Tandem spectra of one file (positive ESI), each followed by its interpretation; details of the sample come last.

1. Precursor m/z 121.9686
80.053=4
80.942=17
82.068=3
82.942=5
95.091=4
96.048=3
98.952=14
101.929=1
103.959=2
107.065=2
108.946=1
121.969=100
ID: Reads as inorganic or metal-containing ion. Retention 7.5 min.

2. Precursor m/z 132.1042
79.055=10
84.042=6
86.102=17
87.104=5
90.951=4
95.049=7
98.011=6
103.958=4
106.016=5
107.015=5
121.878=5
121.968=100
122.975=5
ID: Composition C6H14NO2+; not identified further. Some main peaks are unassigned, so the spectrum may be mixed. Retention 7.3 min.

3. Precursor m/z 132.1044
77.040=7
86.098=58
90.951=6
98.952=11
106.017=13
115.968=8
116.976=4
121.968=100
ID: Mass differences fit CH2O2 to 86.098. Retention 7.4 min.

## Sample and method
Mass spectrometer: maXis
Study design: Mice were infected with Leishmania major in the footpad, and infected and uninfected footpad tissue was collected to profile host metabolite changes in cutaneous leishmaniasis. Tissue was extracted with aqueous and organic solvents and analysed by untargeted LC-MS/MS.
This injection: material: sulfamethazine, sulfadimethoxine, sulfachloropyridazine, coumarin-314, sulfamethizole, amitriptyline; run type: standard
Dataset: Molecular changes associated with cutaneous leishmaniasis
